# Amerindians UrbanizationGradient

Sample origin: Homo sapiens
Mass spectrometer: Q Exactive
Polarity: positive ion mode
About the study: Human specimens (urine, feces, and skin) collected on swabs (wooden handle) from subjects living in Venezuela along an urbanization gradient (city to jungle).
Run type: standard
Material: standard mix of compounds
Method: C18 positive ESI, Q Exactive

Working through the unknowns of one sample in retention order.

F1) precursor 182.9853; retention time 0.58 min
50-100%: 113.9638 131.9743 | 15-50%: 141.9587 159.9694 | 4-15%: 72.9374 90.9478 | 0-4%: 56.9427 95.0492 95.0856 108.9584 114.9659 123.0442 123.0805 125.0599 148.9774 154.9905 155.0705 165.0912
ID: Reads as inorganic or metal-containing ion. Estimated probability 0.80.

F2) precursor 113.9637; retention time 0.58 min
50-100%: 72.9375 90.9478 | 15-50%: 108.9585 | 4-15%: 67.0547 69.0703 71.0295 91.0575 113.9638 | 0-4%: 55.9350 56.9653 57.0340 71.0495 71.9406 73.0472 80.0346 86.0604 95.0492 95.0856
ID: Probably not a sample metabolite as such: iron adduct ion, FeC2H4NO+. Estimated probability 0.97.

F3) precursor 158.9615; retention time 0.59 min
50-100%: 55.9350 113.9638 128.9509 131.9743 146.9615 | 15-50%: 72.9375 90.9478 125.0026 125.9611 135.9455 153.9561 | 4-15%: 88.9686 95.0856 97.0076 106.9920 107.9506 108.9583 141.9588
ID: Reads as inorganic or metal-containing ion. Estimated probability 0.80.

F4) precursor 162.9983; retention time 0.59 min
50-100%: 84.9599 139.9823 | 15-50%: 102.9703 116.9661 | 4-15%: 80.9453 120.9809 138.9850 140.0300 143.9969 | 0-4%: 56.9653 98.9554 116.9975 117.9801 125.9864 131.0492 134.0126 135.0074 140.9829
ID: Reads as inorganic or metal-containing ion. This scan alone may not settle the call. Estimated probability 0.64.

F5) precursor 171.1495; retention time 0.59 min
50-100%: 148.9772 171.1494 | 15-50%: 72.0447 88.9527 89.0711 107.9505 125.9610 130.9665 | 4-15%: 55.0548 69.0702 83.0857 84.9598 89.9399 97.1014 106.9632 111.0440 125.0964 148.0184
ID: Tentative composition C9H19N2O+. Much of the strong signal is not assigned to this ion.

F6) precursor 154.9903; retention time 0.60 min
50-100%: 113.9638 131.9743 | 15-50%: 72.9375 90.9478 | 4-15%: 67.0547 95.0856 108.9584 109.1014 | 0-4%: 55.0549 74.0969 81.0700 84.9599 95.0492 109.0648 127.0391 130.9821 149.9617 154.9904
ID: Reads as inorganic or metal-containing ion. Estimated probability 0.80.

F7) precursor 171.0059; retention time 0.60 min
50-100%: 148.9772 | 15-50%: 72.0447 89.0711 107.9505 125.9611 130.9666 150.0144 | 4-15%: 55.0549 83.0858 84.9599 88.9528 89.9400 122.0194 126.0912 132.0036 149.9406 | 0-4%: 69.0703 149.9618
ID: Reads as inorganic or metal-containing ion. Estimated probability 0.80.

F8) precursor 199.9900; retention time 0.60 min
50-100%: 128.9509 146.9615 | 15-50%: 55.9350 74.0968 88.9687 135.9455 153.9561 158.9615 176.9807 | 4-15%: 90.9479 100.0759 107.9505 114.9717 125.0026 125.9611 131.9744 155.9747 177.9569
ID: Reads as inorganic or metal-containing ion. Estimated probability 0.80.

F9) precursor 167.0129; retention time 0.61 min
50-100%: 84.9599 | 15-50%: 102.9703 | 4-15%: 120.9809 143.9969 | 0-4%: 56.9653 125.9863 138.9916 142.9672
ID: Reads as inorganic or metal-containing ion. Estimated probability 0.80.

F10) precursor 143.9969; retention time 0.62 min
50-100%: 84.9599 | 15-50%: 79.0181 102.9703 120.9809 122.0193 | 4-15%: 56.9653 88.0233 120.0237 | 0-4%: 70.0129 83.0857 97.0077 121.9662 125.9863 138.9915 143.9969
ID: Reads as inorganic or metal-containing ion. Estimated probability 0.80.

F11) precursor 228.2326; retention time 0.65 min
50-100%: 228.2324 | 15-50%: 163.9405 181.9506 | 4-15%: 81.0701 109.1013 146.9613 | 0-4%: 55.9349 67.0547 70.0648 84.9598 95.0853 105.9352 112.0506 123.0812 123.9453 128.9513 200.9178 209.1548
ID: Reads as inorganic or metal-containing ion. This scan alone may not settle the call. Estimated probability 0.78.

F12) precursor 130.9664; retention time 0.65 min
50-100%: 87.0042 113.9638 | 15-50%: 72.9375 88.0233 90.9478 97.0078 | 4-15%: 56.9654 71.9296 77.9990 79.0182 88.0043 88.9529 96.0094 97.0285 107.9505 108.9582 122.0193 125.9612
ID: Probably not a sample metabolite as such: iron adduct ion, FeC2H5NO2+. Estimated probability 0.97.

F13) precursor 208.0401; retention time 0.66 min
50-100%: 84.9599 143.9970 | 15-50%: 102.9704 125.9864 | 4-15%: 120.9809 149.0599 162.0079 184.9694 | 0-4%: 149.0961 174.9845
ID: Probably not a sample metabolite as such: calcium adduct ion, CaC7H10N3O2+. Estimated probability 0.80.

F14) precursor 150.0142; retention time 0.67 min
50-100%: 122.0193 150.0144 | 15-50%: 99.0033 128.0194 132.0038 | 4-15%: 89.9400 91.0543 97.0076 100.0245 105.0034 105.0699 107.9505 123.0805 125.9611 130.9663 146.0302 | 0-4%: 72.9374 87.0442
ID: Neutral losses: H2O to 132.0038, CO to 122.0193. No confident formula. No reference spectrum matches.

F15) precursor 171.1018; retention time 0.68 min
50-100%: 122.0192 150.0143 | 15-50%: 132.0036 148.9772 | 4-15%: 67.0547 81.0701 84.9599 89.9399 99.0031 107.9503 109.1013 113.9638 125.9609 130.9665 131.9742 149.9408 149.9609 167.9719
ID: Ion formula C9H15O3+; adduct and structure open. This scan alone may not settle the call. Much of the strong signal is not assigned to this ion.

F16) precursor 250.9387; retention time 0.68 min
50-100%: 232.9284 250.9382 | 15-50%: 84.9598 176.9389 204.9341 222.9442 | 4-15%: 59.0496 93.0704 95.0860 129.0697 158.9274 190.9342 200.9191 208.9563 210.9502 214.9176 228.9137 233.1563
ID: Reads as inorganic or metal-containing ion. Estimated probability 0.80.

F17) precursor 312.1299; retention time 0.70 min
50-100%: 180.0882 [C7H10N5O+] | 15-50%: 248.9000 266.9103 | 4-15%: 84.9599 192.9112 220.9064 238.9170 288.9268 | 0-4%: 83.0327 95.0862 121.8941 141.9860 174.9008 181.0913 210.9216 279.7412
ID: Tentative composition C12H18N5O5+. This ion alone may not settle the call. Estimated probability 0.75.

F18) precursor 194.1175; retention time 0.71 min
50-100%: 194.1177 [precursor] | 15-50%: 135.0441 [C8H7O2+] | 4-15%: 58.0657 [C3H8N+] 89.0598 120.0447 [C7H6NO+] 170.9733 | 0-4%: 91.0544 93.0699 107.0491 [C7H7O+] 109.9589 133.0864 138.0660 141.9704 142.9782 149.0602 149.0960 166.1228 170.9593
ID: Tentatively (4-carboxyphenyl)methyl-trimethylazanium, C[N+](C)(C)Cc1ccc(C(=O)O)cc1 (C11H16NO2, [M]+). Estimated probability 0.53.
Structure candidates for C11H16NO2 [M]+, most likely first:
- (4-carboxyphenyl)methyl-trimethylazanium, C[N+](C)(C)Cc1ccc(C(=O)O)cc1 53%
- (3-carboxyphenyl)methyl-trimethylazanium, C[N+](C)(C)Cc1cccc(C(=O)O)c1 6%
- something else 41%

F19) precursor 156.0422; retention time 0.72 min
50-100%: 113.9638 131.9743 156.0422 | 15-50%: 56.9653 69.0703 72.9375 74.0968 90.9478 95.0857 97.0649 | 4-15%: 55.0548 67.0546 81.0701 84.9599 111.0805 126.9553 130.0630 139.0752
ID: Tentative composition C8H7NNaO+. This ion alone may not settle the call. Much of the strong signal is not assigned to this ion.

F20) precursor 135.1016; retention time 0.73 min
50-100%: 73.0651 [C4H9O+] | 15-50%: 89.0600 [C4H9O2+] 91.0542 107.0856 | 4-15%: 55.9351 56.9654 79.0545 84.9600 93.0701 | 0-4%: 59.0498 73.0290 74.0684 97.0084 105.0701 107.0493 107.9276 118.0654 118.1049
ID: Tentatively 2-(2-Ethoxyethoxy)ethanol, CCOCCOCCO (C6H14O3, [M+H]+). Likely class: Organooxygen compounds. This scan alone may not settle the call. Estimated probability 0.64.
Structure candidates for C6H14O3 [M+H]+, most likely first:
- 2-(2-Ethoxyethoxy)ethanol, CCOCCOCCO 64%
- 2-(1-ethoxyethoxy)ethanol, CCOC(C)OCCO 3%
- something else 33%

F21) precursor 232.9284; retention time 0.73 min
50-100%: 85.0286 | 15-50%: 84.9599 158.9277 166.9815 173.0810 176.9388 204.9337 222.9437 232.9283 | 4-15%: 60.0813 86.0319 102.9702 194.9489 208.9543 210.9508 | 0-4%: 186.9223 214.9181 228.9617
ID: Reads as inorganic or metal-containing ion. Estimated probability 0.80.

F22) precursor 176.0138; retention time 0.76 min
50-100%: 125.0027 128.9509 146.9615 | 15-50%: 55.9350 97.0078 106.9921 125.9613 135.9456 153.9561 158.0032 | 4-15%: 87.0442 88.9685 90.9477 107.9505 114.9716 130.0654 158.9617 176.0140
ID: Neutral losses: H2O to 158.0032. No confident formula. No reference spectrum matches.

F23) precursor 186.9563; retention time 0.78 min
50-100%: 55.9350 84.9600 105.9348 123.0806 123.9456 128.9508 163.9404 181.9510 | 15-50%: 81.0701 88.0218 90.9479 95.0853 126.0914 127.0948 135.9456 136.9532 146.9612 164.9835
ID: Reads as inorganic or metal-containing ion. Estimated probability 0.80.

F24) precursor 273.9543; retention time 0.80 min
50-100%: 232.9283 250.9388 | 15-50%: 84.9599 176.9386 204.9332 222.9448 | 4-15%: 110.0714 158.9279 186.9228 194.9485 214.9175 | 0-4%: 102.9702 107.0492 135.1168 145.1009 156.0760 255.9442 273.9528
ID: Reads as inorganic or metal-containing ion. Estimated probability 0.80.

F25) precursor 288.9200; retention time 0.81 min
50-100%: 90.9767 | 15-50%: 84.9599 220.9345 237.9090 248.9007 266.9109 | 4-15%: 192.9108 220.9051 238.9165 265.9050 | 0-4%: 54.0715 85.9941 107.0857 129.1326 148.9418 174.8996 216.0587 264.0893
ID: Reads as inorganic or metal-containing ion. Estimated probability 0.80.
